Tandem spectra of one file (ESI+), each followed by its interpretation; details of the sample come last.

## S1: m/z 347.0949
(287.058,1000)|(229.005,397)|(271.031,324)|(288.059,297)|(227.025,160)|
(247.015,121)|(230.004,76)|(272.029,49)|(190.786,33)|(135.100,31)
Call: Formula candidates: C18H17ClFN2O2+ 0.16. It comes off at 0.4 min.

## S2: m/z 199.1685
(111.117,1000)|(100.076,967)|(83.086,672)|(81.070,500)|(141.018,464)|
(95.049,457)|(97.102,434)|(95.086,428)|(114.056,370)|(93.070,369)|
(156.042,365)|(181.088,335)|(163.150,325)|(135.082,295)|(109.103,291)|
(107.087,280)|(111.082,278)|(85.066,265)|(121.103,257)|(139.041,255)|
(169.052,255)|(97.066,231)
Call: Ion formula C12H23O2+; adduct and structure open. It comes off at 0.4 min.

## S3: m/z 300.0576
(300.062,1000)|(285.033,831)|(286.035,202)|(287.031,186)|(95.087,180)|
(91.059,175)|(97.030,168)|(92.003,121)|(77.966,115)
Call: Likely siloxane background ion. This scan alone may not settle the call. Estimated probability 0.91. It comes off at 0.4 min.

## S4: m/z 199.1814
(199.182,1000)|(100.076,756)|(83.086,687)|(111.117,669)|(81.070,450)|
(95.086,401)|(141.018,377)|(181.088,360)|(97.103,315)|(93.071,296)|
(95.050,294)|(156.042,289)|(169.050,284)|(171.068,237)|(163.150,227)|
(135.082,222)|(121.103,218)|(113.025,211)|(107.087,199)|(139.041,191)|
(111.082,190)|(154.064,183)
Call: Best ion formula, uncertain: C11H23N2O+. This ion alone may not settle the call. It comes off at 0.4 min.

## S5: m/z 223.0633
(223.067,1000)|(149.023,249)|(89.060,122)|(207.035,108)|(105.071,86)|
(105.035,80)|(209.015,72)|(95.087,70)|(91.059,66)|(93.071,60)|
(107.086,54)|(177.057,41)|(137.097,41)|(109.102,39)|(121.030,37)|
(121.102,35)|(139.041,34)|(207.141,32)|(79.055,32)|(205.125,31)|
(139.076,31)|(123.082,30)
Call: Likely inorganic or metal-containing ion. This scan alone may not settle the call. Estimated probability 0.78. It comes off at 0.4 min.

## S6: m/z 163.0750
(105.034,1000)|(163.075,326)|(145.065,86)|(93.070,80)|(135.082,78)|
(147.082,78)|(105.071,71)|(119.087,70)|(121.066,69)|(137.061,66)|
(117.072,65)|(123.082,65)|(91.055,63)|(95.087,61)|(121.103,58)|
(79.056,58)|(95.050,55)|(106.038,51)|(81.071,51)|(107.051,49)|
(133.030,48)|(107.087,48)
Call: Ion C10H11O2+, likely [M+H]+ of C10H10O2; structure open. This scan alone may not settle the call. Estimated probability 0.92. It comes off at 0.4 min.
Chance of each structure for C10H10O2 [M+H]+: Allyl benzoate, C=CCOC(=O)c1ccccc1: 0.30; Benzoylacetone, CC(=O)CC(=O)c1ccccc1: 0.19; cyclopropyl benzoate, O=C(OC1CC1)c1ccccc1: 0.11; not listed: 0.40
Peak assignments: 93.070 C7H9+; 105.034 C7H5O+; 145.065 C10H9O+; 163.075 C10H11O2+ (precursor)

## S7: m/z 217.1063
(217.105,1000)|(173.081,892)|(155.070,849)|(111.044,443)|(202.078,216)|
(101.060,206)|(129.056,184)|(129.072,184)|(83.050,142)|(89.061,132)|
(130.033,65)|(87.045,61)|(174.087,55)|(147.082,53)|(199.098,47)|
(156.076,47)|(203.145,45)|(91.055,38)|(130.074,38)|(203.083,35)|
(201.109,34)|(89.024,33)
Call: Formula candidates: C10H17O5+ 0.70. The first would be C10H16O5 as [M+H]+. Assuming C10H17O5+: fragment formulas: 173.081 C8H13O4+, 155.070 C8H11O3+, 111.044 C6H7O2+, 101.060 C5H9O2+, 91.055 C7H7+, 87.045 C4H7O2+. It comes off at 0.4 min.

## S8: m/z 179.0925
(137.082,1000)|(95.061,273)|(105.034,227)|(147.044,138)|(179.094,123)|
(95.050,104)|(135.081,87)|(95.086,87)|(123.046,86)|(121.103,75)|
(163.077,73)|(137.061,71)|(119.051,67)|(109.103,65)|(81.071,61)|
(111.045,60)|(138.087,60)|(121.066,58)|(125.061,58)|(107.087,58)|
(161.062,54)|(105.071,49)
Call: Best ion formula, uncertain: C8H11N4O+. This scan alone may not settle the call. Estimated probability 0.78. It comes off at 0.4 min.
Peak assignments: 95.050 C6H7O+; 95.061 C5H7N2+; 137.082 C6H9N4+; 179.094 C8H11N4O+ (precursor)

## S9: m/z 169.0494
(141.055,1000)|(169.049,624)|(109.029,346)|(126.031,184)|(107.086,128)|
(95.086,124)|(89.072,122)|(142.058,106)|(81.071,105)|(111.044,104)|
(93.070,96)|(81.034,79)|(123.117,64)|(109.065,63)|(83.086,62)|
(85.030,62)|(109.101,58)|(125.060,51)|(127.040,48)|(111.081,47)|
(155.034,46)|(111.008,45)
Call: Ion C8H9O4+, likely [M+H]+ of C8H8O4; structure open. Estimated probability 0.88. It comes off at 0.4 min.
Chance of each structure for C8H8O4 [M+H]+: (2-hydroxy-4-methoxyphenyl) formate, COc1ccc(OC=O)c(O)c1: 0.10; (4-methoxy-6-oxocyclohexa-1,3-dien-1-yl) formate, COC1=CC=C(OC=O)C(=O)C1: 0.07; 2,6-Dimethoxyquinone, COC1=CC(=O)C=C(OC)C1=O: 0.05; not listed: 0.78
Peak assignments: 81.034 C5H5O+; 81.071 C6H9+; 109.029 C6H5O2+; 111.008 C5H3O3+; 111.044 C6H7O2+; 125.060 C7H9O2+; 126.031 C6H6O3+•; 141.055 C7H9O3+; 155.034 C7H7O4+; 169.049 C8H9O4+ (precursor)

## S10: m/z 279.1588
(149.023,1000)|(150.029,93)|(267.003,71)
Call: Tentatively Dibutyl phthalate, CCCCOC(=O)c1ccccc1C(=O)OCCCC or a related isomer (C16H22O4, [M+H]+). This scan alone may not settle the call. Estimated probability 0.58. It comes off at 0.5 min.
Chance of each structure for C16H22O4 [M+H]+: Dibutyl phthalate, CCCCOC(=O)c1ccccc1C(=O)OCCCC: 0.58; Diisobutyl phthalate, CC(C)COC(=O)c1ccccc1C(=O)OCC(C)C: 0.10; not listed: 0.32
Peak assignments: 149.023 C8H5O3+

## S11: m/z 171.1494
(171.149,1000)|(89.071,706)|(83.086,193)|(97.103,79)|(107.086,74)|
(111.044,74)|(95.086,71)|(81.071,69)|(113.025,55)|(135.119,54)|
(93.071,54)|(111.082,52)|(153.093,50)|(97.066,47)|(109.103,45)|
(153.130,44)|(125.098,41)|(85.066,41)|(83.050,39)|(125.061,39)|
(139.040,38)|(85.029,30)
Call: Ion C9H19N2O+, likely [M+H]+ of C9H18N2O; structure open. Estimated probability 0.88. It comes off at 0.5 min.
Chance of each structure for C9H18N2O [M+H]+: 3-Cyclohexyl-1,1-dimethylurea, CN(C)C(=O)NC1CCCCC1: 0.24; 1-Cyclohexyl-3-ethylurea, CCNC(=O)NC1CCCCC1: 0.05; not listed: 0.71
Peak assignments: 81.071 C6H9+; 83.086 C6H11+; 89.071 C3H9N2O+; 95.086 C7H11+; 107.086 C8H11+; 171.149 C9H19N2O+ (precursor)

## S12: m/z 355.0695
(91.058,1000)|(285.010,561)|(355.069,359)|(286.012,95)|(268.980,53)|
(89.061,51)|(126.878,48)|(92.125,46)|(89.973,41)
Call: Likely siloxane background ion. Estimated probability 0.95. It comes off at 0.5 min.

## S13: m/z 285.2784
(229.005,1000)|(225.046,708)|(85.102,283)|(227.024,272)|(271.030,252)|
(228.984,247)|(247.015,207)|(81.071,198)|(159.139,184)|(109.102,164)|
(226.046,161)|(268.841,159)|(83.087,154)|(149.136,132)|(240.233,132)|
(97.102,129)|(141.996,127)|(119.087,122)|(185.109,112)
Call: Best ion formula, uncertain: C18H37O2+. Much of the strong signal is not assigned to this ion. It comes off at 0.5 min.

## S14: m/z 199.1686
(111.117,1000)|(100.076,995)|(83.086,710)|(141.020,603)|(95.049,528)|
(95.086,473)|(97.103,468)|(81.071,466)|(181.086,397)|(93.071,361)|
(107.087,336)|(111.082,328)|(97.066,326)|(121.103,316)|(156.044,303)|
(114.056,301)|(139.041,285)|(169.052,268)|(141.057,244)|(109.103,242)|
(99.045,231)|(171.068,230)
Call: Ion formula C12H23O2+; adduct and structure open. It comes off at 0.5 min.

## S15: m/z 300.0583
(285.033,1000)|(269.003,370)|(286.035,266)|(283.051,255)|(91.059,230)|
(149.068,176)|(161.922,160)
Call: Likely siloxane background ion. This scan alone may not settle the call. Estimated probability 0.93. It comes off at 0.5 min.

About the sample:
Listed for the study as a whole: Homo sapiens, environmental samples
Mass spectrometer: Orbitrap (Q-Exactive)
Study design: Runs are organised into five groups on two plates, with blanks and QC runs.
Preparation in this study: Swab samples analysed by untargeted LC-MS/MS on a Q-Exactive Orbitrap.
Material: swab
